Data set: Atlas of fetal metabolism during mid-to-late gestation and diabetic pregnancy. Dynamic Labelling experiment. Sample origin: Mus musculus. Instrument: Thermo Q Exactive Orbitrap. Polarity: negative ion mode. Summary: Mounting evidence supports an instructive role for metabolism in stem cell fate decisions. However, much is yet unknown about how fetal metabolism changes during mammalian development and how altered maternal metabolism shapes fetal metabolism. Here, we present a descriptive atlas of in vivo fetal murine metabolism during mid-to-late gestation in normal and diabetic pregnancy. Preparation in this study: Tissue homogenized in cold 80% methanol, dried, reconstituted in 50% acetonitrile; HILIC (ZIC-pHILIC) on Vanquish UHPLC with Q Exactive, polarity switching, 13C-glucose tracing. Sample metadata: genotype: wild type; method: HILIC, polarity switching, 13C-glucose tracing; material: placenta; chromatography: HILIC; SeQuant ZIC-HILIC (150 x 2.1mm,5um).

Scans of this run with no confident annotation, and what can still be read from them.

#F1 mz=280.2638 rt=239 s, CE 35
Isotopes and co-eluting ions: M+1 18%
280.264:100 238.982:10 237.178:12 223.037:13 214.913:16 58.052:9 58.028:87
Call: Best ion formula, uncertain: C18H34NO-.

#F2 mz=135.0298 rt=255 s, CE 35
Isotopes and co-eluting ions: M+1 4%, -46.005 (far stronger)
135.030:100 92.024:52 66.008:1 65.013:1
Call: Best ion formula, uncertain: C4H7O5-. Another ion of the same compound would help confirm this.

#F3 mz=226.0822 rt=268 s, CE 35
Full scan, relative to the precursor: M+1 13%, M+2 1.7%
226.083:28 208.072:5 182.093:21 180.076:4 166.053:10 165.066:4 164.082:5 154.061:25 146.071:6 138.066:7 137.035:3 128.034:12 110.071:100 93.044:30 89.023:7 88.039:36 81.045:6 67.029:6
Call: Neutral losses: CO2 to 182.093. Likely formula C9H13N3O4 ([M-H]-, ion C9H12N3O4-).

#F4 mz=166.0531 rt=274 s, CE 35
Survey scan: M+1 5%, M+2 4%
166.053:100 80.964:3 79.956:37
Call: Likely inorganic or metal-containing ion. This scan alone may not settle the call. Estimated probability 0.78.

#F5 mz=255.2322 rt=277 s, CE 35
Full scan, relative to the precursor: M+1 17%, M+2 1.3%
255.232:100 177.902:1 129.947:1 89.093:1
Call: Best ion formula, uncertain: C16H31O2-.

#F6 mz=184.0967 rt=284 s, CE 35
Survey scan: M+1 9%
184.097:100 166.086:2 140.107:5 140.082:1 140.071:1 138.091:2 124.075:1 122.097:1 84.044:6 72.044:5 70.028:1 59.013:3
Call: Neutral losses: H2O to 166.086, CO2 to 140.107, CH2O2 to 138.091.

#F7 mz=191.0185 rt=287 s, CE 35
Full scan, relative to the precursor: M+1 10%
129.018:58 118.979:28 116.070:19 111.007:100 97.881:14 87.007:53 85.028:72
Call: Likely formula C6H8O7 ([M-H]-, ion C6H7O7-).

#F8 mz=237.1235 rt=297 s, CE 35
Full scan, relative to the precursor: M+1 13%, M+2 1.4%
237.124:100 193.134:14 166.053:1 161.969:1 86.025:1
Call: Neutral losses: CO2 to 193.134. Composition C12H17N2O3-; not identified further. This scan alone may not settle the call.

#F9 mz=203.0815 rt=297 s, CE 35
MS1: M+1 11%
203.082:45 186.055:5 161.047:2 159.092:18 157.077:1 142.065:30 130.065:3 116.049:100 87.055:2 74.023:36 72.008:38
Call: Neutral losses: CO2 to 159.092. Best ion formula, uncertain: C11H11N2O2-. The call may need more than this one scan.

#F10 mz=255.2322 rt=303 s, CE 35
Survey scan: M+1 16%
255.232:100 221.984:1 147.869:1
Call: Best ion formula, uncertain: C16H31O2-. This scan alone may not settle the call.

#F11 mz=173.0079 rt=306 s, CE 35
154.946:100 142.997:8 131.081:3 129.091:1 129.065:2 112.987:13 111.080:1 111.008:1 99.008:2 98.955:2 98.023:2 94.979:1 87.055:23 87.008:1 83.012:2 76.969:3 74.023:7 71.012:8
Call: Composition C6H5O6-; not identified further. Much of the strong signal is not assigned to this ion. The spectrum may be mixed.

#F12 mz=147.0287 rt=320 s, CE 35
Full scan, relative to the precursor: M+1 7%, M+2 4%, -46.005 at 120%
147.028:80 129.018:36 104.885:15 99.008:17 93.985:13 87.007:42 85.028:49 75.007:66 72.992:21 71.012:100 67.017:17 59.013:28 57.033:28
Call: Neutral losses: H2O to 129.018, C2H4O2 to 87.007.

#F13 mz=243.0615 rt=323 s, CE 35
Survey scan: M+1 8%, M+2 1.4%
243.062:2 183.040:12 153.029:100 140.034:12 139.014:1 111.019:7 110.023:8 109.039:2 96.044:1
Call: Neutral losses: C2H4O2 to 183.040. Composition C9H11N2O6-; not identified further.

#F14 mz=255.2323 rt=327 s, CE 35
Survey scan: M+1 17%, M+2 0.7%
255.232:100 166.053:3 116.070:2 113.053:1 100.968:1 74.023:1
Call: Composition C16H31O2-; not identified further.

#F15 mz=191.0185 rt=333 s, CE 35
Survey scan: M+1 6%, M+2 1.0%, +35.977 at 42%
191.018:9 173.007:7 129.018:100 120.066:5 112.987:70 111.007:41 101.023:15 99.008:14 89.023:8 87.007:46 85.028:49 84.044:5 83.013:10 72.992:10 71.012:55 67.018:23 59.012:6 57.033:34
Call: Composition C6H7O7-; not identified further. This scan alone may not settle the call.

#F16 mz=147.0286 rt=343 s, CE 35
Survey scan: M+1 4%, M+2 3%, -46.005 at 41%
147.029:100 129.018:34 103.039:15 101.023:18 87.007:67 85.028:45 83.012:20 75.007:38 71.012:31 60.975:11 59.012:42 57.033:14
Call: Neutral losses: H2O to 129.018, CH2O2 to 101.023, C2H4O2 to 87.007, CH2O2 + H2O to 83.012. Composition C5H7O5-; not identified further.

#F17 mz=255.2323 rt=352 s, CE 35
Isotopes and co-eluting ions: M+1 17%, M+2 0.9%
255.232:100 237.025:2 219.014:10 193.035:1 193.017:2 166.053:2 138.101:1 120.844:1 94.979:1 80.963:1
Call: Composition C16H31O2-; not identified further.

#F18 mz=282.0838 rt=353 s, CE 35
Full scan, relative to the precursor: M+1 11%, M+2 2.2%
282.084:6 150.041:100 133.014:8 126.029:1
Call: Likely Guanosine, Nc1nc2c(ncn2C2OC(CO)C(O)C2O)c(=O)[nH]1 or a close isomer (C10H13N5O5, [M-H]-). Estimated probability 0.77.
Possible structures for C10H13N5O5 [M-H]- (probability): Guanosine, Nc1nc2c(ncn2C2OC(CO)C(O)C2O)c(=O)[nH]1 (26%); Nc1nc2c(ncn2C2(O)COC(CO)C2O)c(=O)[nH]1 (4%); other (70%)

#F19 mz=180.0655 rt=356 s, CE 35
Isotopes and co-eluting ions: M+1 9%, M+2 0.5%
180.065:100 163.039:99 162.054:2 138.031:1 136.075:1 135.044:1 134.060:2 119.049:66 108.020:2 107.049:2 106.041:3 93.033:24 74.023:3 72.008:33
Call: Neutral losses: NH3 to 163.039. Best ion formula, uncertain: C9H10NO3-. The call may need more than this one scan.

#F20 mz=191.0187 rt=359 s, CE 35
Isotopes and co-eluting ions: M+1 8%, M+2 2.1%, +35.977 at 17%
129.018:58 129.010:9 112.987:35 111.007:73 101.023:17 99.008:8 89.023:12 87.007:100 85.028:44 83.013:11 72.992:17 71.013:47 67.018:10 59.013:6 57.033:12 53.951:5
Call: Likely formula C6H8O7 ([M-H]-, ion C6H7O7-).

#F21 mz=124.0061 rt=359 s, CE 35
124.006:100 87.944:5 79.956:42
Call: Likely inorganic or metal-containing ion. This scan alone may not settle the call. Estimated probability 0.78. The spectrum may be mixed.

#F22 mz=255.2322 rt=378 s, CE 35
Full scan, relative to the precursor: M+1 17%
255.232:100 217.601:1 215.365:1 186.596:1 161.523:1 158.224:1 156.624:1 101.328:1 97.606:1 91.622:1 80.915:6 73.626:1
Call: Best ion formula, uncertain: C16H31O2-. This scan alone may not settle the call.

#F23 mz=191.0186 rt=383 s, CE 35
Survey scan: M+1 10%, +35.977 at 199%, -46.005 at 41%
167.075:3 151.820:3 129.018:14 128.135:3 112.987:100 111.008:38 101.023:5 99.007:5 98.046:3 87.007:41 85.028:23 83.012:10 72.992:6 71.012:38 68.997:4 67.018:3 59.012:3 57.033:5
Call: Best ion formula, uncertain: C6H7O7-. Another ion of the same compound would help confirm this.

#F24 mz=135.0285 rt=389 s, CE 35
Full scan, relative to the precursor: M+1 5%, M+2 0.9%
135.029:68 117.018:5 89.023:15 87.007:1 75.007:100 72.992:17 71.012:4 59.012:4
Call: Neutral losses: CH2O2 to 89.023, C2H4O2 to 75.007.

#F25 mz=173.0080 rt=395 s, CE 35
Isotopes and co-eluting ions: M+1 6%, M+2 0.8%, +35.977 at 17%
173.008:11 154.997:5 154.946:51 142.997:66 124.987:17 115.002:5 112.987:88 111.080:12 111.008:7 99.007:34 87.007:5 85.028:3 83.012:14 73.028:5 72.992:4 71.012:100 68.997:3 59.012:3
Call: Neutral losses: CH2O to 142.997, C2H4O2 to 112.987, C2H2O3 to 99.007. Composition C6H5O6-; not identified further. This scan alone may not settle the call.
